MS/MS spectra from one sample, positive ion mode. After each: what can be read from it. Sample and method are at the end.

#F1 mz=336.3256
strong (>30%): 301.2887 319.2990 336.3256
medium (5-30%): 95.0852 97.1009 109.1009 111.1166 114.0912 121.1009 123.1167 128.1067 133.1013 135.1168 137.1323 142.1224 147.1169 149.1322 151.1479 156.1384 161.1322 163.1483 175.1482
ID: Tentatively the lipid FA 22:2 amide (C22H41NO, [M+H]+). Estimated probability 0.81. Retention 31.7 min.
Peak assignments: 95.0852: C7H11+; 97.1009: C7H13+; 109.1009: C8H13+; 111.1166: C8H15+; 114.0912: C6H12NO+; 121.1009: C9H13+; 123.1167: C9H15+; 128.1067: C7H14NO+; 133.1013: C10H13+; 135.1168: C10H15+; 137.1323: C10H17+; 142.1224: C8H16NO+; 147.1169: C11H15+; 149.1322: C11H17+; 151.1479: C11H19+; 156.1384: C9H18NO+; 161.1322: C12H17+; 163.1483: C12H19+; 175.1482: C13H19+; 301.2887: C22H37+ (loss of H2O + NH3); 319.2990: C22H39O+ (loss of NH3); 336.3256: C22H42NO+ precursor

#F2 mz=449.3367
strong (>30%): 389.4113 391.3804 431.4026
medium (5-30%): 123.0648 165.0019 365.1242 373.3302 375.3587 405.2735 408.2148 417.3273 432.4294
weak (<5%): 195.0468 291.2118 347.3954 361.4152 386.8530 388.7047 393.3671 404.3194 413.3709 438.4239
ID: Tentative composition C26H45N2O4+. A better scan would help confirm this. Some main peaks are unassigned, so the spectrum may be mixed. Retention 31.8 min.

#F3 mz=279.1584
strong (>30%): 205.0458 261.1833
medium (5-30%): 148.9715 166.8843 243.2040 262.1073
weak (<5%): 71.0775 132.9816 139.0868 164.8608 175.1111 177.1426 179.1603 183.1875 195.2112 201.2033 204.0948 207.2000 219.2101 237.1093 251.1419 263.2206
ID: Composition C16H23O4+; not identified further. A better scan would help confirm this. Some main peaks are unassigned, so the spectrum may be mixed. Retention 32.0 min.

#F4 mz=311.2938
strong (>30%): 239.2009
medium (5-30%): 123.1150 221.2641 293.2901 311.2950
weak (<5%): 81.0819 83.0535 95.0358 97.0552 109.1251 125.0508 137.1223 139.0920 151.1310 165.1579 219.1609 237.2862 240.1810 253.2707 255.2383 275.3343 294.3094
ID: C20H39O2+; most likely C20H38O2 as [M+H]+. No structure assigned. Estimated probability 0.82. Retention 32.1 min.
Peak assignments: 239.2009: C15H27O2+ (loss of C5H12); 311.2950: C20H39O2+ precursor

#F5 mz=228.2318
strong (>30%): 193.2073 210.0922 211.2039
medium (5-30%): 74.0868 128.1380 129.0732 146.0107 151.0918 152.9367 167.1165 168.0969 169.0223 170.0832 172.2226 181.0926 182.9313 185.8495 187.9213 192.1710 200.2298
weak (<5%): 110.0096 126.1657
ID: Composition C14H30NO+; not identified further. A better scan would help confirm this. Retention 32.1 min.

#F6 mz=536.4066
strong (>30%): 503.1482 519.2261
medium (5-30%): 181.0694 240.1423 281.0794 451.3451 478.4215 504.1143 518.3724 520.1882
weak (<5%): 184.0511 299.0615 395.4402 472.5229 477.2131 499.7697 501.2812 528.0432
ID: Composition C28H59NO6P+; not identified further. A better scan would help confirm this. Retention 32.2 min.

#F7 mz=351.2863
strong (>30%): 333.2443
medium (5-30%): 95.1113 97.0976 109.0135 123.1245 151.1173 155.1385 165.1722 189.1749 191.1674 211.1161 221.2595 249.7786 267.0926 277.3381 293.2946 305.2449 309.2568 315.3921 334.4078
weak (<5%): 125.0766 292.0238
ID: Tentative composition C20H40NaO3+. Another ion of the same compound would help confirm this. Retention 32.2 min.

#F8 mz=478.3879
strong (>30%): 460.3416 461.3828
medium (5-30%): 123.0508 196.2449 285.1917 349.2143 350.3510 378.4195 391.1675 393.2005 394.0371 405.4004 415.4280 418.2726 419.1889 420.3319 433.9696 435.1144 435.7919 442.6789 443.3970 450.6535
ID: Tentative composition C29H52NO4+. Retention 32.4 min.

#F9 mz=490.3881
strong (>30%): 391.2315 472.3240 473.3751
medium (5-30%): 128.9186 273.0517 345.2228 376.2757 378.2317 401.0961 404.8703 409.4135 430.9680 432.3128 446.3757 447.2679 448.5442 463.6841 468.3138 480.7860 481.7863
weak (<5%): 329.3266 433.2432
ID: Tentative composition C30H52NO4+. Retention 32.5 min.

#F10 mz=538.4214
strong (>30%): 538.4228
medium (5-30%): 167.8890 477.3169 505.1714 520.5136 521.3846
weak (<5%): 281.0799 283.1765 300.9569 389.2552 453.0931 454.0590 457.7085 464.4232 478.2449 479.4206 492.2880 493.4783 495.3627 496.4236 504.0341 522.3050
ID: Composition C28H61NO6P+; not identified further. A better scan would help confirm this. Retention 32.6 min.

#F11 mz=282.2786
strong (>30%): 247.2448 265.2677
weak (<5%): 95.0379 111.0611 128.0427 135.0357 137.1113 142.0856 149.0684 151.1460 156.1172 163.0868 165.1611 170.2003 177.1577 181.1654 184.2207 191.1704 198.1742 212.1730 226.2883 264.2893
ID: Tentative composition C18H36NO+. Some main peaks are unassigned, so the spectrum may be mixed. Retention 32.8 min.

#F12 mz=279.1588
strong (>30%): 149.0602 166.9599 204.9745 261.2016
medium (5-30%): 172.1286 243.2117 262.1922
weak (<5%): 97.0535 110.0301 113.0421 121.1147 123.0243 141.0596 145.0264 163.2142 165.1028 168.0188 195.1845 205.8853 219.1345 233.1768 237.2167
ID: Composition C16H23O4+; not identified further. A better scan would help confirm this. Some main peaks are unassigned, so the spectrum may be mixed. Retention 32.9 min.

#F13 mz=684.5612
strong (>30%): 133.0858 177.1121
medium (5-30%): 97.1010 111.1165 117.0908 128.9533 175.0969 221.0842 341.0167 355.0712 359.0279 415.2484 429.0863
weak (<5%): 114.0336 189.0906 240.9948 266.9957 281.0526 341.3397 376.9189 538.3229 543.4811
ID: [M+NH4]+ of C36H74O10; a weak lead is CCCCCCCCCCCCCCCCCCOCCOCCOCCOCCOCCOCCOCCOCCOCCO or something close to it. Likely class: Organooxygen compounds. Estimated probability 0.59. Retention 33.0 min.
Peak assignments: 97.1010: C7H13+; 111.1165: C8H15+; 117.0908: C6H13O2+; 175.0969: C8H15O4+; 341.3397: C22H45O2+
Possible structures for C36H74O10 [M+NH4]+ (probability): CCCCCCCCCCCCCCCCCCOCCOCCOCCOCCOCCOCCOCCOCCOCCO: 0.59; other: 0.41

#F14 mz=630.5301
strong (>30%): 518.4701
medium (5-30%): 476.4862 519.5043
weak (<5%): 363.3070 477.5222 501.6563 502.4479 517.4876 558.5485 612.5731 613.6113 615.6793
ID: Reads as inorganic or metal-containing ion. A better scan would help confirm this. Estimated probability 0.77. Retention 33.0 min.

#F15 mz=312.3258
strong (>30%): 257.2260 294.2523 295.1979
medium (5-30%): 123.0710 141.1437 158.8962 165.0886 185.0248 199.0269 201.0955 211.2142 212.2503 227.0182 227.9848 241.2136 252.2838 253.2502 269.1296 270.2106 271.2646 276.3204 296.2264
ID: Tentative composition C20H42NO+. A better scan would help confirm this. Retention 33.1 min.

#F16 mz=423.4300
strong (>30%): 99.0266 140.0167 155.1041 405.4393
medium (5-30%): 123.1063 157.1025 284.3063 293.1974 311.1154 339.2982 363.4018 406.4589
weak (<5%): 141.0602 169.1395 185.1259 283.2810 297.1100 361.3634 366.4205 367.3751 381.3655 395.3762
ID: Tentative composition C27H55N2O+. A better scan would help confirm this. Some main peaks are unassigned, so the spectrum may be mixed. Retention 33.1 min.

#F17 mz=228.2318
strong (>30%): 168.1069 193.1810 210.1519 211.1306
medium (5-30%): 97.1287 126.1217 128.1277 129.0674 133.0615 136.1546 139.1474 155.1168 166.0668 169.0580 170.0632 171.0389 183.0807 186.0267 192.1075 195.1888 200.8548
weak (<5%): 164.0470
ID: Tentative composition C14H30NO+. A better scan would help confirm this. Retention 33.2 min.

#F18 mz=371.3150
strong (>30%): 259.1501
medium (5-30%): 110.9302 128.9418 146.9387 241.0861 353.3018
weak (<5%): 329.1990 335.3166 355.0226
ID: Composition C22H43O4+; not identified further. A better scan would help confirm this. Some main peaks are unassigned, so the spectrum may be mixed. Retention 33.2 min.

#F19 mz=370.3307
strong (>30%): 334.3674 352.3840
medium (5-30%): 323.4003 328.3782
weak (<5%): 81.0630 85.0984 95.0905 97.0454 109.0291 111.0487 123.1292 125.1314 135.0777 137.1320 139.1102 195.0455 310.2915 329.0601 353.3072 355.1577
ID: Tentative composition C22H44NO3+. Some main peaks are unassigned, so the spectrum may be mixed. Retention 33.2 min.

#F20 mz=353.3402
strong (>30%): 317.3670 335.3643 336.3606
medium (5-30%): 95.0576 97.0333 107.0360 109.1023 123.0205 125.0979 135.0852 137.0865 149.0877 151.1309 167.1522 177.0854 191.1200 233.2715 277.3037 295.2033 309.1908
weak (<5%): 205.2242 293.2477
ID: Composition C23H45O2+; not identified further. A better scan would help confirm this. Some main peaks are unassigned, so the spectrum may be mixed. Retention 33.3 min.

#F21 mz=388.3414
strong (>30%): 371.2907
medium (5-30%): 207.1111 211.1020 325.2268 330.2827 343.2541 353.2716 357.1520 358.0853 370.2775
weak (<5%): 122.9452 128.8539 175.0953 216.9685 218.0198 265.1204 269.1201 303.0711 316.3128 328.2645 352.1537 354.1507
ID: Tentative composition C22H46NO4+. A better scan would help confirm this. Some main peaks are unassigned, so the spectrum may be mixed. Retention 33.4 min.

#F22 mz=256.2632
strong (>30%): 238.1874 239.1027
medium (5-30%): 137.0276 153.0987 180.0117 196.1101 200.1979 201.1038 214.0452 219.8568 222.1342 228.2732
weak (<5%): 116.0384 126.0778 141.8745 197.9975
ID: Tentative composition C16H34NO+. May be an in-source fragment. Retention 33.6 min.

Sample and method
Source: Homo sapiens
Acquired on: LTQ Orbitrap Velos
This injection: treatment: icMERS-CoV infection; time: 0 hours; material: Calu-3 2B4 cells; method: lipidomics, positive mode
Study: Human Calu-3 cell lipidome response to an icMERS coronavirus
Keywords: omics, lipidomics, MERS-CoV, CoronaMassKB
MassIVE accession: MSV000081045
